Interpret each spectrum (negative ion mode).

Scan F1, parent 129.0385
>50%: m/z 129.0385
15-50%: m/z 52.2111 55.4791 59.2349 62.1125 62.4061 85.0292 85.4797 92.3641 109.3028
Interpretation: Tentative composition C5H6NO3-. The selected precursor is its M+1 isotope peak. The spectrum may be mixed. RT = 2.0 min Energy setting: 35.

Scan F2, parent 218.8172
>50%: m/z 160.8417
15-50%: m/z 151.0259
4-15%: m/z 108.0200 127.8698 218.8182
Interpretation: Likely inorganic or metal-containing ion. RT = 2.0 min Energy setting: 35.

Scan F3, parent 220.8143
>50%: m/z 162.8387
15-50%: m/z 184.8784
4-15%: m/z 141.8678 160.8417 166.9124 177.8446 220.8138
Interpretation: Likely inorganic or metal-containing ion. RT = 2.0 min Energy setting: 35.

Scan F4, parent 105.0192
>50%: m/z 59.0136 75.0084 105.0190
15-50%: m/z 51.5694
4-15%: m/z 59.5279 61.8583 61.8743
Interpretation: Precursor loses CH2O to 75.0084, CH2O2 to 59.0136. The ion is C3H5O4-. Class: Organooxygen compounds. RT = 2.0 min Energy setting: 35.

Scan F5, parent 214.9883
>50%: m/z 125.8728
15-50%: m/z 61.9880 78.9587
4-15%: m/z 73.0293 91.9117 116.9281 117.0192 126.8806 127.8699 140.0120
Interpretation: Likely inorganic or metal-containing ion. RT = 2.0 min Energy setting: 35.

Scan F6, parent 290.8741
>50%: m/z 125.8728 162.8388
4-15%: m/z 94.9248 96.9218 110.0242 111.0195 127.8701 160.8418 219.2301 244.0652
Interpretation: Likely inorganic or metal-containing ion. RT = 2.0 min Energy setting: 35.

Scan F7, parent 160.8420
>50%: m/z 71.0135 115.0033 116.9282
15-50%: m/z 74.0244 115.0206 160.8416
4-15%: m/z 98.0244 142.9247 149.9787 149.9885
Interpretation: Not annotated. The spectrum may be mixed. RT = 2.0 min Energy setting: 35.

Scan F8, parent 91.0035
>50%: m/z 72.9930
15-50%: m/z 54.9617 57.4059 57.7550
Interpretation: Precursor loses H2O to 72.9930. Tentative composition C2H3O4-. A better scan would help confirm this. Much of the strong signal is not assigned to this ion. RT = 2.0 min Energy setting: 35.

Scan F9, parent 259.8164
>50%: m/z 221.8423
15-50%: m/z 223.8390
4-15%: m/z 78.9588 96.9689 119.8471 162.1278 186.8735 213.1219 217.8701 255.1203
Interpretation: Likely inorganic or metal-containing ion. RT = 2.0 min Energy setting: 35.

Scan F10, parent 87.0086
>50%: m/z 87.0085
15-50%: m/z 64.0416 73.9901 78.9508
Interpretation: Tentative composition C3H3O3-. A better scan would help confirm this. RT = 2.0 min Energy setting: 35.

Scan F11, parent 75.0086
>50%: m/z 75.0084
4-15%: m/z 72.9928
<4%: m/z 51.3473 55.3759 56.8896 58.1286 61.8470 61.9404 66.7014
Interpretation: Tentative composition C2H3O3-. RT = 2.1 min Energy setting: 35.

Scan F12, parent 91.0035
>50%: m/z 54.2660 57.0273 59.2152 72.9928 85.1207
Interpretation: Precursor loses H2O to 72.9928. Tentative composition C2H3O4-. A better scan would help confirm this. Much of the strong signal is not assigned to this ion. RT = 2.1 min Energy setting: 35.

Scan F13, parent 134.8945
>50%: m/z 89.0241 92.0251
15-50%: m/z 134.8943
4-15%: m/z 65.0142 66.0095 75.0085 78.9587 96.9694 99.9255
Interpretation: Not annotated. The spectrum may be mixed. RT = 2.1 min Energy setting: 35.

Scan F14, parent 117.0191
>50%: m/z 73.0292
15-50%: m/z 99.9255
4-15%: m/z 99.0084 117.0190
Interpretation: Precursor loses CO2 to 73.0292. [M-H]- of C4H6O4, probably Succinic acid, O=C(O)CCC(=O)O. RT = 2.1 min Energy setting: 35.
Chance of each structure for C4H6O4 [M-H]-: Succinic acid, O=C(O)CCC(=O)O: 0.75; other: 0.25

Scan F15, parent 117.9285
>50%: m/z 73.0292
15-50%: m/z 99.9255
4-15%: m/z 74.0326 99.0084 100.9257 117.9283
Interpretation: Likely inorganic or metal-containing ion. A better scan would help confirm this. RT = 2.1 min Energy setting: 35.

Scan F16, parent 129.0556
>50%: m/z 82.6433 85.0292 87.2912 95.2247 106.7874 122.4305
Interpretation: The ion is C6H9O3-. A better scan would help confirm this. Much of the strong signal is not assigned to this ion. RT = 2.1 min Energy setting: 35.

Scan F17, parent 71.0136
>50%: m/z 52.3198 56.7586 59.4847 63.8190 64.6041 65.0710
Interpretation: Tentative composition C3H3O2-. May be an in-source fragment. Much of the strong signal is not assigned to this ion. RT = 2.1 min Energy setting: 35.

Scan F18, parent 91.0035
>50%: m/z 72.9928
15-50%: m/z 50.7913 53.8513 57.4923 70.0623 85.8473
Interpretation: Precursor loses H2O to 72.9928. Tentative composition C2H3O4-. A better scan would help confirm this. Much of the strong signal is not assigned to this ion. RT = 2.1 min Energy setting: 35.

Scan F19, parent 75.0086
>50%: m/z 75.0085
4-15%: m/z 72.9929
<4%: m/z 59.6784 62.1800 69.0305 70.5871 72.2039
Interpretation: C2H3O3-; most likely C2H4O3 as [M-H]-. No structure assigned. RT = 2.2 min Energy setting: 35.

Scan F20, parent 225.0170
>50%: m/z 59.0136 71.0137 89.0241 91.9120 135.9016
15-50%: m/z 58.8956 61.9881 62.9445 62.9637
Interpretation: Precursor loses C6H10O5 to 62.9637. Tentative composition C6H10O7P-. A better scan would help confirm this. RT = 2.2 min Energy setting: 35.

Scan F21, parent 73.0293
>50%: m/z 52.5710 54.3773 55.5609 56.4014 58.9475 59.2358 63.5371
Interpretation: The ion is C3H5O2-. May be an in-source fragment. Much of the strong signal is not assigned to this ion. RT = 2.2 min Energy setting: 35.

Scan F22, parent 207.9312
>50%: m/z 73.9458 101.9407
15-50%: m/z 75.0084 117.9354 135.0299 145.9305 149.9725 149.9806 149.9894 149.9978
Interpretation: Reads as iron adduct ion (FeC3H4O7-). RT = 2.2 min Energy setting: 35.

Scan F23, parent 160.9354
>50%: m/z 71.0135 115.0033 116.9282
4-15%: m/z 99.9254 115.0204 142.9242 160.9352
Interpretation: Reads as iron adduct ion (FeCH3N3OS-). RT = 2.2 min Energy setting: 35.

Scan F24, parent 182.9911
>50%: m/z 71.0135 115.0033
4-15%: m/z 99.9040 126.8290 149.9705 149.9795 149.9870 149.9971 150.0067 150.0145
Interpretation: [M-H+HCOONa]- of C4H4O4; best candidate, uncertain: Fumaric acid, O=C(O)C=CC(=O)O. Another ion of the same compound would help confirm this. RT = 2.2 min Energy setting: 35.

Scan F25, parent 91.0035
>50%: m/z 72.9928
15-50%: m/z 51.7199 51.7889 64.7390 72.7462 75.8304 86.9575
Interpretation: Precursor loses H2O to 72.9928. Tentative composition C2H3O4-. A better scan would help confirm this. Much of the strong signal is not assigned to this ion. RT = 2.2 min Energy setting: 35.

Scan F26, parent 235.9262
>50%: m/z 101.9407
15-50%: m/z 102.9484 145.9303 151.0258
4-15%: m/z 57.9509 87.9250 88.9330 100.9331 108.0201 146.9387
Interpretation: Likely inorganic or metal-containing ion. RT = 2.2 min Energy setting: 35.

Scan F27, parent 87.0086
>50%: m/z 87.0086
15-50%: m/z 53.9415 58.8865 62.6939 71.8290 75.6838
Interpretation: Tentative composition C3H3O3-. A better scan would help confirm this. Much of the strong signal is not assigned to this ion. RT = 2.2 min Energy setting: 35.

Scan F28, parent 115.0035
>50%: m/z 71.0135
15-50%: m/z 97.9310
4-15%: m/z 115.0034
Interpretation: Precursor loses CO2 to 71.0135. [M-H]- of C4H4O4; best candidate, uncertain: Fumaric acid, O=C(O)C=CC(=O)O. RT = 2.2 min Energy setting: 35.
Chance of each structure for C4H4O4 [M-H]-: Fumaric acid, O=C(O)C=CC(=O)O: 0.67; other: 0.33

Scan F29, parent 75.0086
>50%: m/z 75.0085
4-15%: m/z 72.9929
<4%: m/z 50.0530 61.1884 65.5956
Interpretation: The ion is C2H3O3-. A better scan would help confirm this. RT = 2.2 min Energy setting: 35.

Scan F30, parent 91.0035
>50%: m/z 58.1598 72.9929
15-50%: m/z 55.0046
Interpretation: Precursor loses H2O to 72.9929. Tentative composition C2H3O4-. A better scan would help confirm this. Much of the strong signal is not assigned to this ion. RT = 2.3 min Energy setting: 35.

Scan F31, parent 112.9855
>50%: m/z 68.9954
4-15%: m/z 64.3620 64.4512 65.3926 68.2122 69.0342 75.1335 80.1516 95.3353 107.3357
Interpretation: Precursor loses CO2 to 68.9954. [M-H]- of C2HF3O2, probably Trifluoroacetic acid, O=C(O)C(F)(F)F. RT = 2.3 min Energy setting: 35.
Chance of each structure for C2HF3O2 [M-H]-: Trifluoroacetic acid, O=C(O)C(F)(F)F: 0.80; other: 0.20

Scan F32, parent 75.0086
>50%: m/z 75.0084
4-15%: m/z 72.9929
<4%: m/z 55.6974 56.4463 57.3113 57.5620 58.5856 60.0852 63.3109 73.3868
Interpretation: C2H3O3-; most likely C2H4O3 as [M-H]-. No structure assigned. RT = 2.3 min Energy setting: 35.

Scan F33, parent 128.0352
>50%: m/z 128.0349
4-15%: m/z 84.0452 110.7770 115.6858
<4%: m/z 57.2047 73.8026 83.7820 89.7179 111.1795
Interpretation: Precursor loses CO2 to 84.0452. The ion is C5H6NO3-. A better scan would help confirm this. RT = 2.3 min Energy setting: 35.

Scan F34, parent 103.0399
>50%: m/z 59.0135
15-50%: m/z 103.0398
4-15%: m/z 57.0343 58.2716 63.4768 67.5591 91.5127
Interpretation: Precursor loses CH2O2 to 57.0343. The ion is C4H7O3-. RT = 2.3 min Energy setting: 35.

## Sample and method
Organism: Homo sapiens
Acquired on: Thermo Fusion Tribrid Orbitrap
Study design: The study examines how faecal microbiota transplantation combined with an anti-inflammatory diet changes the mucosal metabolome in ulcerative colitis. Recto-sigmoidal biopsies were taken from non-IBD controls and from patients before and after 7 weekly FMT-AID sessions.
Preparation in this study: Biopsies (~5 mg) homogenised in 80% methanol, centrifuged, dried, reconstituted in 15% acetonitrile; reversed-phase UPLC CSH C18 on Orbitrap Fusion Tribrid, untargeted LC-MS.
Treatment: none (non-IBD control)
Clinical group: non-IBD control
Material: colon biopsy
Run details: chromatography: Reversed phase; ACQUITY UPLC CSH C18 (100 x 1 mm, 1.7 um)
Data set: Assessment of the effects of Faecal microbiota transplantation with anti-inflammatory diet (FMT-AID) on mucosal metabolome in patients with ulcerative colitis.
